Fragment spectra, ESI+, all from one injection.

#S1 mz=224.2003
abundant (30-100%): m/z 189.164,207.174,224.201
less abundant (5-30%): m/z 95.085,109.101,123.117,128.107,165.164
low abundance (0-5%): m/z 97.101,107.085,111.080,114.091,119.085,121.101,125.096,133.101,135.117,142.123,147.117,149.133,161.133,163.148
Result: Neutral losses: NH3 to 207.174, H2O + NH3 to 189.164. Assigned ions: 207.174 C14H23O+, 189.164 C14H21+, 128.107 C7H14NO+, 123.117 C9H15+, 109.101 C8H13+, 95.085 C7H11+. A weak lead: FA 14:2 amide, C14H25NO, [M+H]+. It comes off at 8.2 min.

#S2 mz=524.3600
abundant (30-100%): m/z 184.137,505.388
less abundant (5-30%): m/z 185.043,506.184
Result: Best ion formula, uncertain: C26H53NO7P+. What was isolated is the M+2 isotope of that ion. It comes off at 7.6 min.

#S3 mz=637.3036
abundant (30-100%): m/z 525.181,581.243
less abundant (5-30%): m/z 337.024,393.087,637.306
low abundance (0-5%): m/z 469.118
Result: Neutral losses: C4H8 to 581.243. Ranked ion formulas (unconfirmed): C29H49O15+ 0.42; C33H51O8P2+ 0.31. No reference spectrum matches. It comes off at 7.9 min.

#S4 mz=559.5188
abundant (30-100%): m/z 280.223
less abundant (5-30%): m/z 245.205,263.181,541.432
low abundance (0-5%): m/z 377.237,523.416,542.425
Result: Best ion formula, uncertain: C36H67N2O2+. This scan alone may not settle the call. It comes off at 8.5 min.

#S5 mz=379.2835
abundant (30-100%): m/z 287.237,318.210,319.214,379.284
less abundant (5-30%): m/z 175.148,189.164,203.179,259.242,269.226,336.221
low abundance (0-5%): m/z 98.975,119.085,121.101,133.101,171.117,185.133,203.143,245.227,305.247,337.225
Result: Peaks explained: 287.237 C20H31O+, 269.226 C20H29+, 259.242 C19H31+, 203.179 C15H23+, 189.164 C14H21+, 175.148 C13H19+. Ion formula C23H39O4+; adduct and structure open. It comes off at 8.3 min.

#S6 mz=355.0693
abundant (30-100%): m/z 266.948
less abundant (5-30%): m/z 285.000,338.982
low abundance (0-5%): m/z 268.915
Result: Likely siloxane background ion. This scan alone may not settle the call. It comes off at 7.8 min.

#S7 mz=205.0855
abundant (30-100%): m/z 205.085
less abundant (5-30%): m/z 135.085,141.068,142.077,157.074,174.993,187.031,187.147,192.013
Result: Best ion formula, uncertain: C12H13O3+. This scan alone may not settle the call. It comes off at 7.5 min.

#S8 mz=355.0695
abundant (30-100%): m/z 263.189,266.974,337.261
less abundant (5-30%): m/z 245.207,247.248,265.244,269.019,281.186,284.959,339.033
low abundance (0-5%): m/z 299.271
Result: Likely siloxane background ion. This scan alone may not settle the call. It comes off at 8.5 min.

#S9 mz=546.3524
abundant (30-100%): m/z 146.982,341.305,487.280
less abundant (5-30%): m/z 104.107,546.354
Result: Neutral losses: C3H9N to 487.280. Assigned ions: 487.280 C23H45NaO7P+, 341.305 C21H41O3+, 146.982 C2H5NaO4P+, 104.107 C5H14NO+. A weak lead: LPC 18:0, C26H54NO7P, [M+Na]+. It comes off at 8.7 min.

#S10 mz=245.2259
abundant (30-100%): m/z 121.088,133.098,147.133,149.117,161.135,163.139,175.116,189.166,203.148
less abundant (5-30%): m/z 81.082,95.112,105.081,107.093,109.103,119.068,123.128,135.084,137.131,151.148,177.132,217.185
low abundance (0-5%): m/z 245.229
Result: Ion formula C18H29+; adduct and structure open. Possibly formed in the source. Some main peaks are unassigned, so the spectrum may be mixed. It comes off at 8.2 min.

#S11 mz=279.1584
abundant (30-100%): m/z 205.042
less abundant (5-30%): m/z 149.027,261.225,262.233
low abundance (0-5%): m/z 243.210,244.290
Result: Best ion formula, uncertain: C16H23O4+. Some main peaks are unassigned, so the spectrum may be mixed. It comes off at 7.8 min.

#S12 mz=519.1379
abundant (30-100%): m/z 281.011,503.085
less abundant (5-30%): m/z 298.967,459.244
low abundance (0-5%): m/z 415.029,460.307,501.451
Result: Likely siloxane background ion. This scan alone may not settle the call. It comes off at 8.7 min.

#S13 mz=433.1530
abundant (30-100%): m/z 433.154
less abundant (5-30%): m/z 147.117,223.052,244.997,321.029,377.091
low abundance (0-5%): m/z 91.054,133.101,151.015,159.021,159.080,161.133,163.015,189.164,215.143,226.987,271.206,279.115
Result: Neutral losses: C4H8 to 377.091. Small ions: 161.133 C12H17+, 147.117 C11H15+. Ranked ion formulas (unconfirmed): C19H31O7P2+ 0.28. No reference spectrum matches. It comes off at 7.5 min.

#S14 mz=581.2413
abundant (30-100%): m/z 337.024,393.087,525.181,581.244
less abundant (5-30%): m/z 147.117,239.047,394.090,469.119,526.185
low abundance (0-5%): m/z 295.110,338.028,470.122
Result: Neutral losses: C4H8 to 525.181. Small ions: 147.117 C11H15+. No confident formula. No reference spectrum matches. It comes off at 7.8 min.

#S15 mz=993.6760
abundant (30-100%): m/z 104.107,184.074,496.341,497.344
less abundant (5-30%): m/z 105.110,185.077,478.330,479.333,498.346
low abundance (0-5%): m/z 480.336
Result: Best ion formula, uncertain: C48H101N2O14P2+. What was isolated is the M+2 isotope of that ion. It comes off at 7.5 min.

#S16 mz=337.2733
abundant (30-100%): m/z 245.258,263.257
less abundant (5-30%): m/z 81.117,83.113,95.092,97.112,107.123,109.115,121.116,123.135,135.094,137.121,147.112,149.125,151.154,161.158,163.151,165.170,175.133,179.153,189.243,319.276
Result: Best ion formula, uncertain: C21H37O3+. This scan alone may not settle the call. Some main peaks are unassigned, so the spectrum may be mixed. It comes off at 8.5 min.

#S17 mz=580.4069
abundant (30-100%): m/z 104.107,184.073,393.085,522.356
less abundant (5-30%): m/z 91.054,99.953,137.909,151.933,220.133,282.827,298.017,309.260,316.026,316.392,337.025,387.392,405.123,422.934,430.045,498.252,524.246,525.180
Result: Best ion formula, uncertain: C28H59N3O7P+. This scan alone may not settle the call. It comes off at 7.7 min.

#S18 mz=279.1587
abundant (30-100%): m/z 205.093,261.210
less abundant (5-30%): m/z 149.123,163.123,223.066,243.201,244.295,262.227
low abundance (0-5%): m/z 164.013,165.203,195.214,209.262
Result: Best ion formula, uncertain: C16H23O4+. This scan alone may not settle the call. Some main peaks are unassigned, so the spectrum may be mixed. It comes off at 8.2 min.

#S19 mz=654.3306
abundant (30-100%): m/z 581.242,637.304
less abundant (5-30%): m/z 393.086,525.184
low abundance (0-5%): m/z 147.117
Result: Neutral losses: NH3 to 637.304. Assigned ions: 637.304 C33H51O8P2+, 581.242 C29H43O8P2+, 393.086 C15H23O8P2+. Best ion formula, uncertain: C33H54NO8P2+. It comes off at 7.8 min.
Ranked candidates for C33H50O8P2 [M+NH4]+: CC(C)(C)c1ccc(OP2(=O)OCC3(CO2)COP(=O)(Oc2ccc(C(C)(C)C)cc2C(C)(C)C)OC3)c(C(C)(C)C)c1, p=0.33 | not listed, p=0.67

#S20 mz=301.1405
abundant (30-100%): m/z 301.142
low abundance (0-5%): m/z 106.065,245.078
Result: Neutral losses: C4H8 to 245.078. [M+Na]+ of C16H22O4; a weak lead is 2-O-butan-2-yl 1-O-butyl benzene-1,2-dicarboxylate, CCCCOC(=O)c1ccccc1C(=O)OC(C)CC or something close to it. This ion alone may not settle the call. It comes off at 8.8 min.

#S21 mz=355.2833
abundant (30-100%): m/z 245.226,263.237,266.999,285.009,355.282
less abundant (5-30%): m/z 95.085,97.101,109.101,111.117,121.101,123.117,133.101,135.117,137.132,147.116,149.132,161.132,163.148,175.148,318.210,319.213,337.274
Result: Neutral losses: H2O to 337.274. Main product ions: 337.274 C21H37O3+, 263.237 C18H31O+, 245.226 C18H29+, 109.101 C8H13+, 97.101 C7H13+, 95.085 C7H11+. Ion formula C21H39O4+; adduct and structure open. It comes off at 8.4 min.

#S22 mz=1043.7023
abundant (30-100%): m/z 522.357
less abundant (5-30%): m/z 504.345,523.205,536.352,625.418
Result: Ion formula C52H105N2O14P2+; adduct and structure open. This ion alone may not settle the call. Some main peaks are unassigned, so the spectrum may be mixed. It comes off at 7.7 min.

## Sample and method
Organism: Homo sapiens
Run details: material: plasma; method: LC-MS positive mode, Orbitrap Velos, CSH column; extract: modified Folch chloroform/methanol
Project: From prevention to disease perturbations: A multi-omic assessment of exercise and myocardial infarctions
